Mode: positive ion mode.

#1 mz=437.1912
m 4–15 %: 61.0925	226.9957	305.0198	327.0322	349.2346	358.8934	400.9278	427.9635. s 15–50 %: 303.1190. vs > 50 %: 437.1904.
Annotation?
Tentative composition C24H30NaO6+. This ion alone may not settle the call. Eluted at 5.2 min.

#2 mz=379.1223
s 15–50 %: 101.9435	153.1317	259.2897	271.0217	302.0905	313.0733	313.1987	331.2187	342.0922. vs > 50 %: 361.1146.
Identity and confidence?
Tentatively mefloquine, OC(c1cc(C(F)(F)F)nc2c(C(F)(F)F)cccc12)C1CCCCN1 (C17H16F6N2O, [M+H]+). Some main peaks are unassigned, so the spectrum may be mixed. Eluted at 4.4 min.

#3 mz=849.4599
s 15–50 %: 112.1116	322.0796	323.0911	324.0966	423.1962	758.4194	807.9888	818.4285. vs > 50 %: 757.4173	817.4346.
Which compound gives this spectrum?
Tentative composition C46H65N4O11+. Eluted at 4.9 min.
Candidates for C46H64N4O11 [M+H]+, with the chance of each: COC1C=COC2(C)Oc3c(C)c(O)c4c(O)c(c5c(c4c3C2O)=NC2(CCN(CC(C)C)CC2)N=5)NC(=O)C(C)=CC=CC(C)C(O)C(C)C(O)C(C)C(OC(C)=O)C1C, p=15%; COC1C=COC2(C)Oc3c(C)c(O)c4c(c3C2=O)C2=NC3(CCN(CC(C)C)CC3)NC2=C(NC(=O)C(C)=CC=CC(C)C(O)C(C)C(O)C(C)C(OC(C)=O)C1C)C4O, p=7%; CCCCN(CCCC)c1nc2c([nH]1)c1c(O)c3c(O)c(C)c4c(c32)C(=O)C(C)(OC=CC(OC)C(C)C(OC(C)=O)C(C)C(O)C(C)C(O)C(C)C=CC=C(C)C(=O)N1)O4, p=4%; something else, p=74%

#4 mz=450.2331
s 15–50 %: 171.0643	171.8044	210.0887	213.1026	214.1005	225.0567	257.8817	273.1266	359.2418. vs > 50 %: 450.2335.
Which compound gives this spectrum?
Tentatively Ranolazine, COc1ccccc1OCC(O)CN1CCN(CC(=O)Nc2c(C)cccc2C)CC1 (C24H33N3O4, [M+Na]+). This ion alone may not settle the call. Eluted at 3.5 min.

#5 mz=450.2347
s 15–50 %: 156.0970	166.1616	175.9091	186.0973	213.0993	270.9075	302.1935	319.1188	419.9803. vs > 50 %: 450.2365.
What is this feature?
Tentatively Ranolazine, COc1ccccc1OCC(O)CN1CCN(CC(=O)Nc2c(C)cccc2C)CC1 (C24H33N3O4, [M+Na]+). This ion alone may not settle the call. Eluted at 3.5 min.

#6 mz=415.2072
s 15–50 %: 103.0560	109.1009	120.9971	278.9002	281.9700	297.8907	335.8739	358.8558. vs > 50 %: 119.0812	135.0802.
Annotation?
Tentative composition C22H32NaO6+. This scan alone may not settle the call. Some main peaks are unassigned, so the spectrum may be mixed. Eluted at 5.3 min.

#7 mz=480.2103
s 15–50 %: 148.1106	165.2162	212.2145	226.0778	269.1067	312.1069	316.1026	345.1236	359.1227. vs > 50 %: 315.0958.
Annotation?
Likely Nicardipine, COC(=O)C1=C(C)NC(C)=C(C(=O)OCCN(C)Cc2ccccc2)C1c1cccc([N+](=O)[O-])c1 or a close isomer (C26H29N3O6, [M+H]+). Eluted at 4.3 min.
Candidates for C26H29N3O6 [M+H]+, with the chance of each: Nicardipine, COC(=O)C1=C(C)NC(C)=C(C(=O)OCCN(C)Cc2ccccc2)C1c1cccc([N+](=O)[O-])c1, p=46%; COC(=O)C1C(C)=NC(C)=C(C(=O)OCCN(C)Cc2ccccc2)C1c1cccc([N+](=O)[O-])c1, p=10%; CNC(C)C(OC(=O)C1=C(C)NC(C)=C(C(=O)OC)C1c1cccc([N+](=O)[O-])c1)c1ccccc1, p=5%; something else, p=39%

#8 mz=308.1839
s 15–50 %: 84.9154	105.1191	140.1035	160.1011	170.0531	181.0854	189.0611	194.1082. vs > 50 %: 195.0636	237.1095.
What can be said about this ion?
Fragment formulas: 237.1095 C13H17O4+, 195.0636 C10H11O4+. Tentatively Buflomedil, COc1cc(OC)c(C(=O)CCCN2CCCC2)c(OC)c1 (C17H25NO4, [M+H]+). Eluted at 3.4 min.
Candidates for C17H25NO4 [M+H]+, with the chance of each: Buflomedil, COc1cc(OC)c(C(=O)CCCN2CCCC2)c(OC)c1, p=57%; COc1cc(CO)cc(OC)c1C(=O)CCCN1CCCC1, p=11%; something else, p=32%

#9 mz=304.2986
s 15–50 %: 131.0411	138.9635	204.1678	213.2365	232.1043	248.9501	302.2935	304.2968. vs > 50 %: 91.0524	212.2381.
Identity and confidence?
Assigned ions: 212.2381 C14H30N+, 91.0524 C7H7+. Composition C21H38N+; not identified further. Some main peaks are unassigned, so the spectrum may be mixed. Eluted at 5.4 min.

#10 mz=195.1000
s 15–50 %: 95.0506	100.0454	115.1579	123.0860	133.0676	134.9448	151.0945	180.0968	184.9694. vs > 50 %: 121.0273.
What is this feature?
Composition C11H15O3+; not identified further. This scan alone may not settle the call. Some main peaks are unassigned, so the spectrum may be mixed. Eluted at 5.3 min.

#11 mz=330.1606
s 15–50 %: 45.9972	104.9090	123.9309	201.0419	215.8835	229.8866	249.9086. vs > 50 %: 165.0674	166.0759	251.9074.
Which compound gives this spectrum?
Composition C20H25ClNO+; not identified further. Some main peaks are unassigned, so the spectrum may be mixed. Eluted at 4.5 min.

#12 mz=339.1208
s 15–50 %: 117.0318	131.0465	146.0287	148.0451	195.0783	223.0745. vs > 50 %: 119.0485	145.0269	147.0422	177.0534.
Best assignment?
Likely Demethoxycurcumin, COc1cc(C=CC(=O)CC(=O)C=Cc2ccc(O)cc2)ccc1O or a close isomer (C20H18O5, [M+H]+). This scan alone may not settle the call. Eluted at 5.1 min.
Candidates for C20H18O5 [M+H]+, with the chance of each: Demethoxycurcumin, COc1cc(C=CC(=O)CC(=O)C=Cc2ccc(O)cc2)ccc1O, p=17%; COc1cccc(C=CC(=O)CC(=O)C=Cc2ccc(O)cc2)c1O, p=7%; COc1cc(C=CC(=O)CC(=O)C=Cc2ccccc2O)ccc1O, p=5%; COc1ccc(C=CC(=O)CC(=O)C=Cc2ccc(O)cc2)cc1O, p=4%; COc1ccc(O)c(C=CC(=O)CC(=O)C=Cc2ccc(O)cc2)c1, p=3%; something else, p=64%

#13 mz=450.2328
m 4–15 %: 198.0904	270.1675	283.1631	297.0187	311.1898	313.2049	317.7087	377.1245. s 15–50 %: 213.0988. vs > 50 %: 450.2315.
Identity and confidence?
Tentatively Ranolazine, COc1ccccc1OCC(O)CN1CCN(CC(=O)Nc2c(C)cccc2C)CC1 (C24H33N3O4, [M+Na]+). This ion alone may not settle the call. Eluted at 3.5 min.

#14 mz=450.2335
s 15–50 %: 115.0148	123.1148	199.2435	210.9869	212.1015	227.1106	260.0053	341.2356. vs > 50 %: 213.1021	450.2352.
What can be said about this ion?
Tentatively Ranolazine, COc1ccccc1OCC(O)CN1CCN(CC(=O)Nc2c(C)cccc2C)CC1 (C24H33N3O4, [M+Na]+). This ion alone may not settle the call. Eluted at 3.5 min.

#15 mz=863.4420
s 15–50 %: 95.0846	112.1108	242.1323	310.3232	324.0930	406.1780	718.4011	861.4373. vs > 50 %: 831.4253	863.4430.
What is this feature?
Tentative composition C46H63N4O12+. This ion alone may not settle the call. Eluted at 4.7 min.

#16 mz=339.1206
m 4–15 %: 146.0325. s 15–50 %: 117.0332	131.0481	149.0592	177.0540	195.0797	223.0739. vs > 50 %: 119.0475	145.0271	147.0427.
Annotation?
Likely Demethoxycurcumin, COc1cc(C=CC(=O)CC(=O)C=Cc2ccc(O)cc2)ccc1O or a close isomer (C20H18O5, [M+H]+). This scan alone may not settle the call. Eluted at 5.1 min.
Candidates for C20H18O5 [M+H]+, with the chance of each: Demethoxycurcumin, COc1cc(C=CC(=O)CC(=O)C=Cc2ccc(O)cc2)ccc1O, p=17%; COc1cccc(C=CC(=O)CC(=O)C=Cc2ccc(O)cc2)c1O, p=7%; COc1cc(C=CC(=O)CC(=O)C=Cc2ccccc2O)ccc1O, p=5%; COc1ccc(C=CC(=O)CC(=O)C=Cc2ccc(O)cc2)cc1O, p=4%; COc1ccc(O)c(C=CC(=O)CC(=O)C=Cc2ccc(O)cc2)c1, p=3%; something else, p=64%

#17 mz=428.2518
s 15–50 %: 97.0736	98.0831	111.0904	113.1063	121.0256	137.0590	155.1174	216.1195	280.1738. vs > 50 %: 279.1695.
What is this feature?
Fragments: 279.1695 C15H23N2O3+, 155.1174 C8H15N2O+, 113.1063 C6H13N2+. Tentatively Ranolazine, COc1ccccc1OCC(O)CN1CCN(CC(=O)Nc2c(C)cccc2C)CC1 (C24H33N3O4, [M+H]+). Likely class: Phenol ethers. Eluted at 3.5 min.
Candidates for C24H33N3O4 [M+H]+, with the chance of each: Ranolazine, COc1ccccc1OCC(O)CN1CCN(CC(=O)Nc2c(C)cccc2C)CC1, p=61%; COc1ccccc1OCC(O)CN1CCN(CC(=O)Nc2ccc(C)cc2C)CC1, p=3%; something else, p=36%

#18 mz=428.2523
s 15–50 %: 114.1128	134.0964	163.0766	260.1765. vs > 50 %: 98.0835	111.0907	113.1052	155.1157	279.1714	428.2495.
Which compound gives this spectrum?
Tentatively Ranolazine, COc1ccccc1OCC(O)CN1CCN(CC(=O)Nc2c(C)cccc2C)CC1 (C24H33N3O4, [M+H]+). Likely class: Phenol ethers. Eluted at 3.5 min.
Candidates for C24H33N3O4 [M+H]+, with the chance of each: Ranolazine, COc1ccccc1OCC(O)CN1CCN(CC(=O)Nc2c(C)cccc2C)CC1, p=61%; COc1ccccc1OCC(O)CN1CCN(CC(=O)Nc2ccc(C)cc2C)CC1, p=12%; COc1ccccc1OCC(O)CN1CCN(CC(=O)Nc2cc(C)ccc2C)CC1, p=5%; COc1cccc(OCC(O)CN2CCN(CC(=O)Nc3c(C)cccc3C)CC2)c1, p=4%; something else, p=18%

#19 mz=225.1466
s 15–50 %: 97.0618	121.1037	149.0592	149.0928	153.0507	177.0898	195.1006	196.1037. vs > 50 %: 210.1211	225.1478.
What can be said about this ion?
Tentative composition C13H21O3+. This scan alone may not settle the call. Some main peaks are unassigned, so the spectrum may be mixed. Eluted at 4.7 min.

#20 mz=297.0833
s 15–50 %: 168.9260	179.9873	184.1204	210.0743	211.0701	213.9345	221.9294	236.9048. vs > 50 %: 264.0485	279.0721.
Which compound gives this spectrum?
Tentatively Flunixin, Cc1c(Nc2ncccc2C(=O)O)cccc1C(F)(F)F (C14H11F3N2O2, [M+H]+). Some main peaks are unassigned, so the spectrum may be mixed. Eluted at 4.7 min.

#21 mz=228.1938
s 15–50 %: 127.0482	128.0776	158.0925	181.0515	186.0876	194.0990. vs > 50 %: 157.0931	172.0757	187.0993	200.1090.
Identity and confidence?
Tentative composition C13H26NO2+. This scan alone may not settle the call. Some main peaks are unassigned, so the spectrum may be mixed. Eluted at 4.5 min.

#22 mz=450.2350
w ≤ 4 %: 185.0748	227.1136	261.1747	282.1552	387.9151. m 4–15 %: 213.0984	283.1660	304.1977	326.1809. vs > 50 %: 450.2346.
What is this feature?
Peaks explained: 326.1809 C17H25N3NaO2+, 213.0984 C11H14N2NaO+. Tentatively Ranolazine, COc1ccccc1OCC(O)CN1CCN(CC(=O)Nc2c(C)cccc2C)CC1 (C24H33N3O4, [M+Na]+). Eluted at 3.8 min.
Candidates for C24H33N3O4 [M+Na]+, with the chance of each: Ranolazine, COc1ccccc1OCC(O)CN1CCN(CC(=O)Nc2c(C)cccc2C)CC1, p=57%; something else, p=43%

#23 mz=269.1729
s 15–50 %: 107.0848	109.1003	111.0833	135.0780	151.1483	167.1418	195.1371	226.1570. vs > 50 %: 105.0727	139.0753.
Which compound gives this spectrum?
Tentative composition C15H25O4+. This scan alone may not settle the call. Some main peaks are unassigned, so the spectrum may be mixed. Eluted at 5.4 min.

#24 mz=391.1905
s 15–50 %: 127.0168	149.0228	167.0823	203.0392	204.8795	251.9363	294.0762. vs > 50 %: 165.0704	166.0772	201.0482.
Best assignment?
Tentatively Meclizine, Cc1cccc(CN2CCN(C(c3ccccc3)c3ccc(Cl)cc3)CC2)c1 (C25H27ClN2, [M+H]+). Some main peaks are unassigned, so the spectrum may be mixed. Eluted at 4.9 min.

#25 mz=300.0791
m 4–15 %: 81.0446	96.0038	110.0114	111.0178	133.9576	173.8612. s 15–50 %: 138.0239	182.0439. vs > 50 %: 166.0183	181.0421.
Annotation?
Fragments: 181.0421 C8H9N2OS+, 111.0178 C4H3N2O2+, 81.0446 C4H5N2+. Tentatively Frentizole, COc1ccc2nc(NC(=O)Nc3ccccc3)sc2c1 (C15H13N3O2S, [M+H]+). Likely class: Benzene and substituted derivatives. Eluted at 5.1 min.
Candidates for C15H13N3O2S [M+H]+, with the chance of each: Frentizole, COc1ccc2nc(NC(=O)Nc3ccccc3)sc2c1, p=61%; 1-(5-methoxy-1,3-benzothiazol-2-yl)-3-phenylurea, COc1ccc2sc(NC(=O)Nc3ccccc3)nc2c1, p=5%; something else, p=34%

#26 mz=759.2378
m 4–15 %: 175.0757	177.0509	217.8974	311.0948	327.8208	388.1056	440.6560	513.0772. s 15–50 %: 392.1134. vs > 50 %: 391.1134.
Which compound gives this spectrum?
[2M+Na]+ of C21H20O6, probably curcumin, COc1cc(C=CC(=O)CC(=O)C=Cc2ccc(O)c(OC)c2)ccc1O. This ion alone may not settle the call. Eluted at 5.2 min.

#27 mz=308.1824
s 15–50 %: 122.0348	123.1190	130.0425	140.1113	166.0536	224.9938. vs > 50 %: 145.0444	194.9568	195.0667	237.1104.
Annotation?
Main product ions: 237.1104 C13H17O4+, 195.0667 C10H11O4+. Tentatively Buflomedil, COc1cc(OC)c(C(=O)CCCN2CCCC2)c(OC)c1 (C17H25NO4, [M+H]+). Some main peaks are unassigned, so the spectrum may be mixed. Eluted at 3.4 min.

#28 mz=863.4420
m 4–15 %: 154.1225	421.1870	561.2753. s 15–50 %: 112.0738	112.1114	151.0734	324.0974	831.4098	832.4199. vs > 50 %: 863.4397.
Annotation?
Tentative composition C46H63N4O12+. Eluted at 4.7 min.

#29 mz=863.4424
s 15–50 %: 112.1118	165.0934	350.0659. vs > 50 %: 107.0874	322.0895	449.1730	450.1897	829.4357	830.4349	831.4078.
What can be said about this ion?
Tentative composition C46H63N4O12+. This ion alone may not settle the call. Eluted at 4.8 min.

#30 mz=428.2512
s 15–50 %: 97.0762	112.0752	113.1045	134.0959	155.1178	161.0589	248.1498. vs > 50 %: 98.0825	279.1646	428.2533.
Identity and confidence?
Assigned ions: 161.0589 C10H9O2+, 155.1178 C8H15N2O+, 134.0959 C9H12N+, 112.0752 C6H10NO+, 97.0762 C5H9N2+. Tentatively Ranolazine, COc1ccccc1OCC(O)CN1CCN(CC(=O)Nc2c(C)cccc2C)CC1 (C24H33N3O4, [M+H]+). Eluted at 3.5 min.
Candidates for C24H33N3O4 [M+H]+, with the chance of each: Ranolazine, COc1ccccc1OCC(O)CN1CCN(CC(=O)Nc2c(C)cccc2C)CC1, p=61%; COc1ccccc1OCC(O)CN1CCN(CC(=O)Nc2ccc(C)cc2C)CC1, p=11%; COc1ccccc1OCC(O)CN1CCN(CC(=O)Nc2cc(C)ccc2C)CC1, p=6%; something else, p=22%

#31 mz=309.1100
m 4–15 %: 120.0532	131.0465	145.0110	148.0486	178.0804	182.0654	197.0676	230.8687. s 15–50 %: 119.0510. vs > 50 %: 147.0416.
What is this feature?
Tentative composition C19H17O4+. Some main peaks are unassigned, so the spectrum may be mixed. Eluted at 5.1 min.

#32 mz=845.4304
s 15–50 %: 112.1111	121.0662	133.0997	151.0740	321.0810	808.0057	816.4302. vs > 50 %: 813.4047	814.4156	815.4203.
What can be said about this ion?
Ion C46H61N4O11+, likely [M+H]+ of C46H60N4O11; structure open. Eluted at 4.8 min.
Candidates for C46H60N4O11 [M+H]+, with the chance of each: C=C1C=CC=C(C)C(=O)Nc2c(O)c3c(O)c(C)c4c(c3c3c2=NC2(CCN(CC(C)C)CC2)N=3)C(=O)C(C)(OC=CC(OC)C(C)C(OC(C)=O)C(C)C(O)C(C)C1O)O4, p=18%; C=CCN1CCC2(CC1)CN=c1c3c(O)c4c(O)c(C)c5c(c4c1=N2)C(=O)C(C)(OC=CC(OC)C(C)C(OC(C)=O)C(C)C(O)C(C)C(O)C(C)C=CC=C(C)C(=O)N3)O5, p=6%; COC1C=COC2(C)Oc3c(C)c(O)c4c(O)c(c5c(c4c3C2=O)=NC2(CCN(CC(C)C)CC2)N=5)NC(=O)C(C)=CC=CC(C)C(O)C(C)C(=O)C(C)C(OC(C)=O)C1C, p=6%; C=C(C)CN1CCC2(CC1)N=c1c3c(O)c4c(O)c(C)c5c(c4c1=N2)C(=O)C(C)(OC=CC(OC)C(C)C(OC(C)=O)C(C)C(O)C(C)C(O)C(C)C=CC=C(C)C(=O)N3)O5, p=4%; C=CCN1CCC2(CC1)CN=c1c(c3c4c5c(C)c(O)c3c(O)c1=NC(=O)C(C)=CC=CC(C)C(O)C(C)C(O)C(C)C(OC(C)=O)C(C)C(OC)C=COC(C)(O5)C4=O)N2, p=3%; something else, p=63%

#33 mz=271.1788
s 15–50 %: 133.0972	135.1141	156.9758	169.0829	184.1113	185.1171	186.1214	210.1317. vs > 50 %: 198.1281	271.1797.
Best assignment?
Fragments: 198.1281 C14H16N+, 184.1113 C13H14N+. Tentative composition C17H23N2O+. Some main peaks are unassigned, so the spectrum may be mixed. Eluted at 3.4 min.

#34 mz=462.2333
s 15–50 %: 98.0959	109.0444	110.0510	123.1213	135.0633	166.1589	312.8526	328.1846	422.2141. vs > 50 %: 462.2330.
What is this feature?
Composition C28H30F2N3O+; not identified further. Likely class: Benzene and substituted derivatives. Eluted at 4.6 min.

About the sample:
Mass spectrometer: maXis
Preparation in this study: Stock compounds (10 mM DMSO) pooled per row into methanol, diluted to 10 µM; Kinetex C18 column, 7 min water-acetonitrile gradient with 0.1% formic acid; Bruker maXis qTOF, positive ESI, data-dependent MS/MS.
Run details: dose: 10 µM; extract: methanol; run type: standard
Study: NIH Pharmacologically Active Library
Accession: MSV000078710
